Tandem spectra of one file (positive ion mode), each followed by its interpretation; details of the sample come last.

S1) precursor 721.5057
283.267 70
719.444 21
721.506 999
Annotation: Best ion formula, uncertain: C36H74NaO12+. This ion alone may not settle the call. RT 558 s.

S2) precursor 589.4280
133.085 90
177.115 48
283.263 40 C18H35O2+
589.427 999 C32H61O9+ precursor
Annotation: Best ion formula, uncertain: C32H61O9+. A better scan would help confirm this. RT 566 s.
Candidates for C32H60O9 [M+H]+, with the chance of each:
  C=C(C)C(=O)OCCOCCOCCOCCOCCOCCOC(=O)CCCCCCCCCCCCCCC (0.16)
  something else (0.84)

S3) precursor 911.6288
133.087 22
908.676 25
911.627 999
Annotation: Composition C45H92NaO16+; not identified further. This ion alone may not settle the call. RT 576 s.

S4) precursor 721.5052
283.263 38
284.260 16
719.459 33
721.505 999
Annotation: Best ion formula, uncertain: C36H74NaO12+. This ion alone may not settle the call. RT 556 s.

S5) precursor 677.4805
133.084 19
177.113 24
283.267 23
350.259 17
375.200 17 C16H32NaO8+
677.482 999 C34H70NaO11+ precursor
Annotation: Tentatively CCCCCCCCCCCCCCOCCOCCOCCOCCOCCOCCOCCOCCOCCOCCO or a related isomer (C34H70O11, [M+Na]+). Likely class: Organooxygen compounds. This ion alone may not settle the call. RT 558 s.

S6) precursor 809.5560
133.087 32
283.265 65 C18H35O2+
311.293 38 C20H39O2+
353.261 47
471.239 37 C20H39O12+
809.559 999 C40H82NaO14+ precursor
Annotation: Likely formula C40H82O14 ([M+Na]+, ion C40H82NaO14+). Likely class: Organooxygen compounds. This ion alone may not settle the call. RT 552 s.

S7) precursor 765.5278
133.085 28
283.264 151 C18H35O2+
284.267 28
765.531 999 C38H78NaO13+ precursor
Annotation: Best ion formula, uncertain: C38H78NaO13+. This ion alone may not settle the call. RT 554 s.

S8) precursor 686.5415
117.091 100 C6H13O2+
133.086 999
134.089 121
177.113 868
178.114 96
211.243 200 C15H31+
221.138 270 C10H21O5+
265.165 104 C12H25O6+
299.295 191 C19H39O2+
343.321 138 C21H43O3+
459.277 200 C20H43O11+
669.511 319 C35H73O11+
670.518 170
686.541 475 C35H76NO11+ precursor
Annotation: Likely formula C35H72O11 ([M+NH4]+, ion C35H76NO11+). A better scan would help confirm this. RT 587 s.
Candidates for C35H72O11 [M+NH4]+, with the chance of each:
  CCCCCCCCCCCCCCCOCCOCCOCCOCCOCCOCCOCCOCCOCCOCCO (0.33)
  something else (0.67)

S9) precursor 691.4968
133.087 13
144.078 10
166.091 7
177.114 11
311.295 35 C20H39O2+
312.296 8
691.496 999 C35H72NaO11+ precursor
Annotation: Likely formula C35H72O11 ([M+Na]+, ion C35H72NaO11+). A better scan would help confirm this. RT 585 s.
Candidates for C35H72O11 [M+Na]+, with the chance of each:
  CCCCCCCCCCCCCCCOCCOCCOCCOCCOCCOCCOCCOCCOCCOCCO (0.32)
  CCCCCCCCCCCCCOCCOCCOCCOCCOCCOCCOCCOCCOCCOCCOCC (0.06)
  CCCCCCCCCCCCOCC(C)OCC(C)OCC(C)OCCOCCOCCOCCOCCOCCOCCO (0.03)
  something else (0.59)

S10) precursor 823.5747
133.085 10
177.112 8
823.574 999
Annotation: Best ion formula, uncertain: C41H84NaO14+. RT 581 s.
Candidates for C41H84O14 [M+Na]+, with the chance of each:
  CCCCCCCCCCCCCCCOCCOCCOCCOCCOCCOCCOCCOCCOCCOCCOCCOCCOCCO (0.42)
  something else (0.58)

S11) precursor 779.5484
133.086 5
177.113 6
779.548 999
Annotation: Tentatively CCCCCCCCCCCCCCCOCCOCCOCCOCCOCCOCCOCCOCCOCCOCCOCCOCCO or a related isomer (C39H80O13, [M+Na]+). Likely class: Organooxygen compounds. This ion alone may not settle the call. RT 581 s.

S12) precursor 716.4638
102.066 17
133.087 94
144.076 51
166.092 31
177.113 59
188.106 34 C12H14NO+
210.115 24 C8H20NO3S+
221.138 38 C10H21O5+
232.131 19 C14H18NO2+
289.165 23
331.170 25
333.188 33
716.461 999 C34H70NO12S+ precursor
Annotation: Best ion formula, uncertain: C34H70NO12S+. A better scan would help confirm this. RT 576 s.

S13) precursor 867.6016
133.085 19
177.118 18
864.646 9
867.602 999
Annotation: Best ion formula, uncertain: C43H88NaO15+. A better scan would help confirm this. RT 578 s.

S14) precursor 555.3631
133.084 52
144.076 60
166.092 53
177.114 123
188.106 88
221.139 57
289.166 102 C14H25O6+
333.190 113
555.359 999 C32H52NaO6+ precursor
Annotation: Best ion formula, uncertain: C32H52NaO6+. A better scan would help confirm this. RT 569 s.

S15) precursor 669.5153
133.087 239
134.085 44
177.114 165
211.241 52 C15H31+
221.138 52 C10H21O5+
283.264 999 C18H35O2+
284.268 203
311.295 173 C20H39O2+
312.298 43
Annotation: Best ion formula, uncertain: C35H73O11+. This ion alone may not settle the call. RT 588 s.

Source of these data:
Organism listed for the study: Homo sapiens
Instrument: maXis
Health: no asthma
Material: child mattress dust
Dataset: Mattress Dust
Tags: asthma
